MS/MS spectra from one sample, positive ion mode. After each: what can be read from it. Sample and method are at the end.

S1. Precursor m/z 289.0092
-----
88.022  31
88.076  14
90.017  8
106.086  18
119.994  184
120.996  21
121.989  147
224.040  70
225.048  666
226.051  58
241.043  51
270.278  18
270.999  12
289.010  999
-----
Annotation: Tentative composition C13H9N2O2S2+. (p = 0.57). RT 1490 s.
Peak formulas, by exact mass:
- 224.040 = C13H8N2S+•
- 225.048 = C13H9N2S+
- 241.043 = C13H9N2OS+
- 289.010 = C13H9N2O2S2+ precursor

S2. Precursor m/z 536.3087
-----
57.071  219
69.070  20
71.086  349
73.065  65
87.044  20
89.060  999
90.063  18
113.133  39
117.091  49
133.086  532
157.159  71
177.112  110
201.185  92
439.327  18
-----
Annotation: By mass alone: 157.159 C10H21O+, 133.086 C6H13O3+, 89.060 C4H9O2+, 73.065 C4H9O+, 71.086 C5H11+, 57.071 C4H9+. Often a marker: 133.086 (polyethylene glycol unit), 89.060 (polyethylene glycol unit); isomers are possible. RT 1172 s.

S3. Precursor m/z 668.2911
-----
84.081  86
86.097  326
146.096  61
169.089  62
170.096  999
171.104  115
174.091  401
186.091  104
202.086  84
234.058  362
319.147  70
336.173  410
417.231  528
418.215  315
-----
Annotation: Ion C34H46N5O5S2+, likely [M+H]+ of C34H45N5O5S2; structure open. (p = 0.85). RT 1481 s.
Peak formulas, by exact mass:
- 84.081 = C5H10N+
- 86.097 = C5H12N+
- 146.096 = C10H12N+
- 170.096 = C12H12N+
- 171.104 = C12H13N+•
- 174.091 = C11H12NO+
- 186.091 = C12H12NO+
- 202.086 = C12H12NO2+
- 234.058 = C12H12NO2S+
Candidates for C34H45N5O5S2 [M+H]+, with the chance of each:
- CN(C)c1cccc2c(S(=O)(=O)NCCCCCNC(=O)CCCCNS(=O)(=O)c3cccc4c(N(C)C)cccc34)cccc12 (in silico) (21%)
- not listed (79%)

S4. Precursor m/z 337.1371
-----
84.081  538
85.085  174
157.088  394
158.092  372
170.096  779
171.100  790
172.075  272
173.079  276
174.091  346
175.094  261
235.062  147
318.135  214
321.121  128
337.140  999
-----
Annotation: By mass alone: 170.096 C12H12N+, 84.081 C5H10N+. Often a marker: 84.081 (lysine or pipecolate immonium); isomers are possible. RT 1201 s.

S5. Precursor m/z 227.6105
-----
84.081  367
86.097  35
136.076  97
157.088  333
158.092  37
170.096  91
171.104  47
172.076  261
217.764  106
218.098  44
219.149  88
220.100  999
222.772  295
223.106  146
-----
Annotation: Unassigned. RT 1364 s.

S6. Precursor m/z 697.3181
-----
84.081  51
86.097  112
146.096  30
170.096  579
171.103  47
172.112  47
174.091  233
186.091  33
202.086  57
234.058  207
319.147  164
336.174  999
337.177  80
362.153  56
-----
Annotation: By mass alone: 170.096 C12H12N+, 86.097 C5H12N+, 84.081 C5H10N+. RT 1503 s.

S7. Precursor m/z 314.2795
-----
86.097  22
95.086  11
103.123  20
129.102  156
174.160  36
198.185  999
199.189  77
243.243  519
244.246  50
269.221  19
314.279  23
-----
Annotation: Candidate ion formulas, none certain: C17H36N3O2+ 0.77. If right, neutral C17H35N3O2, [M+H]+. If C17H36N3O2+: assigned ions: 243.243 C14H31N2O+, 198.185 C12H24NO+, 129.102 C6H13N2O+. RT 1169 s.

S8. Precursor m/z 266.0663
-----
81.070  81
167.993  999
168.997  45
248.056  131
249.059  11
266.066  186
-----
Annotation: [M+H]+ of C13H15NOS2; a weak lead is 2-(1,3-benzothiazol-2-ylsulfanyl)cyclohexan-1-ol, OC1CCCCC1Sc1nc2ccccc2s1 or something close to it. (p = 0.52). RT 1338 s.
Peak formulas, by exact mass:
- 81.070 = C6H9+
- 167.993 = C7H6NS2+
- 248.056 = C13H14NS2+
- 266.066 = C13H16NOS2+ precursor
Candidates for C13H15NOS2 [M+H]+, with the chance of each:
- 2-(1,3-benzothiazol-2-ylsulfanyl)cyclohexan-1-ol, OC1CCCCC1Sc1nc2ccccc2s1 (46%)
- not listed (54%)

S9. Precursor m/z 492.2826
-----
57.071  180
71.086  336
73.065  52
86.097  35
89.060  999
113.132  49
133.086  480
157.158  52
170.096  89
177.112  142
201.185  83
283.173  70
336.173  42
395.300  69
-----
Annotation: [M+NH4]+ of C20H42O10S; best candidate, uncertain: CCCCCCCCOCCOCCOCCOCCOCCOCCOS(=O)(=O)O. (p = 0.52). RT 1168 s.
Peak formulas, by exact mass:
- 57.071 = C4H9+
- 71.086 = C5H11+
- 73.065 = C4H9O+
- 89.060 = C4H9O2+
- 113.132 = C8H17+
- 133.086 = C6H13O3+
- 157.158 = C10H21O+
- 170.096 = C12H12N+
- 177.112 = C8H17O4+
- 201.185 = C12H25O2+
- 395.300 = C20H43O7+
Candidates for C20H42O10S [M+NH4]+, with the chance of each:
- CCCCCCCCOCCOCCOCCOCCOCCOCCOS(=O)(=O)O (52%)
- not listed (48%)

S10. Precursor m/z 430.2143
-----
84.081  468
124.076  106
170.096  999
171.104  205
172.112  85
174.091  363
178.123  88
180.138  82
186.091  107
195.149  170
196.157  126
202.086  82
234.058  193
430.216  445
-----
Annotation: Tentative composition C23H32N3O3S+. (p = 0.64). RT 1245 s.
Peak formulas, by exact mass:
- 84.081 = C5H10N+
- 124.076 = C7H10NO+
- 170.096 = C12H12N+
- 171.104 = C12H13N+•
- 172.112 = C12H14N+
- 174.091 = C11H12NO+
- 178.123 = C11H16NO+
- 180.138 = C11H18NO+
- 186.091 = C12H12NO+
- 195.149 = C11H19N2O+
- 202.086 = C12H12NO2+
- 234.058 = C12H12NO2S+
- 430.216 = C23H32N3O3S+ precursor

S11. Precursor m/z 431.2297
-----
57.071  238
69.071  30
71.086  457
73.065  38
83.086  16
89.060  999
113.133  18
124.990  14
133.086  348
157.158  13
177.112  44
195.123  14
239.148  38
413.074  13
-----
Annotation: [M+H]+ of C18H38O9S; a weak lead is CCCCCCCCOCCOCCOCCOCCOCCOS(=O)(=O)O or something close to it. Likely class: Organic sulfuric acids and derivatives. (p = 0.53). RT 1157 s.
Peak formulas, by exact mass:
- 57.071 = C4H9+
- 71.086 = C5H11+
- 89.060 = C4H9O2+
- 133.086 = C6H13O3+
- 177.112 = C8H17O4+
Candidates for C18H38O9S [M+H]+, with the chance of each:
- CCCCCCCCOCCOCCOCCOCCOCCOS(=O)(=O)O (49%)
- not listed (51%)

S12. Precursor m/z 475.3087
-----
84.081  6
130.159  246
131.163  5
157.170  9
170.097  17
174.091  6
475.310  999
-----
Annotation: By mass alone: 170.097 C12H12N+, 130.159 C8H20N+. Candidate ion formulas, none certain: C26H43N4O2S+ 0.20. RT 1385 s.

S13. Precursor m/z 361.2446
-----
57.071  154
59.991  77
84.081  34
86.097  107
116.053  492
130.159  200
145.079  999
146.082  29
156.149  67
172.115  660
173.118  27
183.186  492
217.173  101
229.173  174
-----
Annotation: By mass alone: 156.149 C8H18N3+, 130.159 C8H20N+, 86.097 C5H12N+, 57.071 C4H9+. RT 1180 s.

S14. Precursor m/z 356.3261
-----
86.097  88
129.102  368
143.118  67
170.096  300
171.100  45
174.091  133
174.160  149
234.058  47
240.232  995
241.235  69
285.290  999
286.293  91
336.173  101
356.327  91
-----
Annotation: By mass alone: 174.160 C8H20N3O+, 86.097 C5H12N+. Candidate ion formulas, none certain: C20H42N3O2+ 0.41. RT 1447 s.

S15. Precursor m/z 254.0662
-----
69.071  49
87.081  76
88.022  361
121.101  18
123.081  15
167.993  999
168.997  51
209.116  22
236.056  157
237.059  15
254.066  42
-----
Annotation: Ion C12H16NOS2+, likely [M+H]+ of C12H15NOS2; structure open. (p = 0.88). RT 1283 s.
Peak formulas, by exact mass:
- 69.071 = C5H9+
- 87.081 = C5H11O+
- 88.022 = C3H6NS+
- 167.993 = C7H6NS2+
- 236.056 = C12H14NS2+
- 254.066 = C12H16NOS2+ precursor
Candidates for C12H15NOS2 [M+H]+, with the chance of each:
- 4-(1,3-benzothiazol-2-ylsulfanyl)-2-methylbutan-2-ol, CC(C)(O)CCSc1nc2ccccc2s1 (4%)
- 5-(1,3-benzothiazol-2-ylsulfanyl)pentan-1-ol, OCCCCCSc1nc2ccccc2s1 (4%)
- 3-(1,3-benzothiazol-2-ylsulfanyl)pentan-3-ol, CCC(O)(CC)Sc1nc2ccccc2s1 (3%)
- not listed (89%)

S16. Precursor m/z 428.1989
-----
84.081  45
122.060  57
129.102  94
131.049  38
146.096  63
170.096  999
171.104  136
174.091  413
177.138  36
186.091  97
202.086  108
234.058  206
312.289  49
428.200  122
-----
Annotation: Candidate ion formulas, none certain: C23H30N3O3S+ 0.60. If right, neutral C23H29N3O3S, [M+H]+. If C23H30N3O3S+: main product ions: 234.058 C12H12NO2S+, 202.086 C12H12NO2+, 186.091 C12H12NO+, 174.091 C11H12NO+, 170.096 C12H12N+, 146.096 C10H12N+, 129.102 C6H13N2O+, 122.060 C7H8NO+, 84.081 C5H10N+. RT 1424 s.

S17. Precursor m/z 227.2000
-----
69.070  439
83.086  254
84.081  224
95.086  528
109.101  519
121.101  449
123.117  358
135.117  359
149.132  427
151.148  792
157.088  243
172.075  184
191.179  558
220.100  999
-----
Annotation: Neutral losses: 2 H2O to 191.179. By mass alone: 151.148 C11H19+, 123.117 C9H15+, 109.101 C8H13+, 95.086 C7H11+, 83.086 C6H11+, 69.070 C5H9+. RT 1404 s.

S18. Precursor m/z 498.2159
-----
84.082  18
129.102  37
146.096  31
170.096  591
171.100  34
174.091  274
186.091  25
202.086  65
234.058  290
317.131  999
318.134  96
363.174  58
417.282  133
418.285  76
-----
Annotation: By mass alone: 170.096 C12H12N+. RT 1173 s.

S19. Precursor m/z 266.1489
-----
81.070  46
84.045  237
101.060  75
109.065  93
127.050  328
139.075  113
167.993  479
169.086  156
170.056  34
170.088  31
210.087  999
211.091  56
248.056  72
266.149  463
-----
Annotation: Neutral losses: C4H8 to 210.087. By mass alone: 127.050 C5H7N2O2+, 109.065 C7H9O+, 101.060 C5H9O2+, 84.045 C4H6NO+. Often a marker: 84.045 (glutamate or glutamine fragment); isomers are possible. RT 1405 s.

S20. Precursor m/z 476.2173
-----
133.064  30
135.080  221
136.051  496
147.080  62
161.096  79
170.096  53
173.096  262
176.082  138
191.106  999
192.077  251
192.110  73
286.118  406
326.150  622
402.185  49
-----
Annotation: Ion C27H30N3O5+, likely [M+H]+ of C27H29N3O5; structure open. (p = 0.81). RT 1226 s.
Peak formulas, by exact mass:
- 135.080 = C9H11O+
- 136.051 = C6H6N3O+
- 161.096 = C11H13O+
- 170.096 = C12H12N+
- 173.096 = C12H13O+
- 176.082 = C9H10N3O+
- 191.106 = C12H15O2+
- 192.077 = C9H10N3O2+
- 286.118 = C15H16N3O3+
- 326.150 = C18H20N3O3+
Candidates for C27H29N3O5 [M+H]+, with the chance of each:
- CC(C)(c1ccc(OCC(O)COn2nnc3ccccc32)cc1)c1ccc(OCC2CO2)cc1 (in silico) (21%)
- not listed (79%)

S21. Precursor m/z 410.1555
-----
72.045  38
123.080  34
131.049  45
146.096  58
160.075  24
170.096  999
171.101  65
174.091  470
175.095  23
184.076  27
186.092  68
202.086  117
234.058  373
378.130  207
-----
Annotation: Ion C19H28N3O3S2+, likely [M+H]+ of C19H27N3O3S2; structure open. (p = 0.76). RT 1440 s.
Peak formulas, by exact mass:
- 131.049 = C9H7O+
- 146.096 = C10H12N+
- 170.096 = C12H12N+
- 174.091 = C11H12NO+
- 186.092 = C12H12NO+
- 202.086 = C12H12NO2+
- 234.058 = C12H12NO2S+
- 378.130 = C18H24N3O2S2+
Candidates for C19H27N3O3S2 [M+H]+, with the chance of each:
- CN(C)c1cccc2c(S(=O)(=O)NCCCCNC(=O)CCS)cccc12 (18%)
- CN(C)c1cccc2c(S(=O)(=O)NCCCCCNC(=O)CS)cccc12 (in silico) (8%)
- not listed (74%)

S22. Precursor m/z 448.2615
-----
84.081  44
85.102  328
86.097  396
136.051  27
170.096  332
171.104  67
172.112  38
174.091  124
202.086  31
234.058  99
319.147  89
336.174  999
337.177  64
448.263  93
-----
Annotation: Ion C24H38N3O3S+, likely [M+H]+ of C24H37N3O3S; structure open. Likely class: Naphthalenes. (p = 0.73). RT 1457 s.
Peak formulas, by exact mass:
- 84.081 = C5H10N+
- 85.102 = C6H13+
- 86.097 = C5H12N+
- 170.096 = C12H12N+
- 174.091 = C11H12NO+
- 234.058 = C12H12NO2S+
- 319.147 = C17H23N2O2S+
- 336.174 = C17H26N3O2S+
- 448.263 = C24H38N3O3S+ precursor
Candidates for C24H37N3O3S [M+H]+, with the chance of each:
- CCC(C)C(C)C(=O)NCCCCCNS(=O)(=O)c1cccc2c(N(C)C)cccc12 (in silico) (10%)
- not listed (90%)

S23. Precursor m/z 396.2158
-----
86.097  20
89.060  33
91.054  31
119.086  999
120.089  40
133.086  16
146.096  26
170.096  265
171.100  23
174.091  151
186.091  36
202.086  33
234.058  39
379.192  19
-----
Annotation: Tentative composition C24H30NO4+. (p = 0.78). RT 1469 s.
Peak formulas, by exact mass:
- 119.086 = C9H11+
- 170.096 = C12H12N+
- 174.091 = C11H12NO+

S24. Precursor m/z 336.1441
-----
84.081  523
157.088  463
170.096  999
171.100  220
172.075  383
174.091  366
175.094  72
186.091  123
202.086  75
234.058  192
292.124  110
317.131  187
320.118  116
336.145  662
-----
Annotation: Ion C17H23N2O3S+, likely [M+H]+ of C17H22N2O3S; structure open. What was isolated is the M+1 isotope of that ion. (p = 0.79). RT 1204 s.

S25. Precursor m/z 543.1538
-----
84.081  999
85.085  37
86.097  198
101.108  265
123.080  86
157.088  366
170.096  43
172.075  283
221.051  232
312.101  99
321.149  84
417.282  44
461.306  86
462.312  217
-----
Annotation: By mass alone: 101.108 C5H13N2+, 86.097 C5H12N+, 84.081 C5H10N+. Often a marker: 86.097 (leucine or isoleucine immonium), 84.081 (lysine or pipecolate immonium); isomers are possible. RT 1167 s.

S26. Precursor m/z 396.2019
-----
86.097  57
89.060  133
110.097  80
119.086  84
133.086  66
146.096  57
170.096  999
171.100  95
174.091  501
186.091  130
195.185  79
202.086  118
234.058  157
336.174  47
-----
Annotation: By mass alone: 170.096 C12H12N+, 146.096 C10H12N+, 133.086 C6H13O3+, 119.086 C9H11+, 110.097 C7H12N+, 89.060 C4H9O2+, 86.097 C5H12N+. RT 1461 s.

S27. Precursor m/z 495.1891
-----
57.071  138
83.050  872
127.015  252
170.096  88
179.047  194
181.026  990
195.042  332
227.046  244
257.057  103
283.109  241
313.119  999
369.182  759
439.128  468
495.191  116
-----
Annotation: Neutral losses: C4H8 to 439.128. By mass alone: 170.096 C12H12N+, 83.050 C5H7O+, 57.071 C4H9+. RT 1461 s.

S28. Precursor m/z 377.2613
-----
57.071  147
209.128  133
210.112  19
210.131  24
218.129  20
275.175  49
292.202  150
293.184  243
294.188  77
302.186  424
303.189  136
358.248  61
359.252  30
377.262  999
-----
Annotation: [M+H]+ of C21H33N3O3, probably CC(C)(C)C(=O)Nc1cc(NC(=O)C(C)(C)C)cc(NC(=O)C(C)(C)C)c1. What was isolated is the M+1 isotope of that ion. (p = 0.70). RT 1265 s.

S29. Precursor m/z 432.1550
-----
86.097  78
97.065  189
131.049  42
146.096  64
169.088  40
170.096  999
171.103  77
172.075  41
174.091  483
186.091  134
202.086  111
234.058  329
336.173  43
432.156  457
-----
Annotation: By mass alone: 170.096 C12H12N+, 146.096 C10H12N+, 97.065 C6H9O+, 86.097 C5H12N+. RT 1341 s.

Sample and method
Source given for the study: environmental samples
This injection: method: carboxylic derivatization
Title: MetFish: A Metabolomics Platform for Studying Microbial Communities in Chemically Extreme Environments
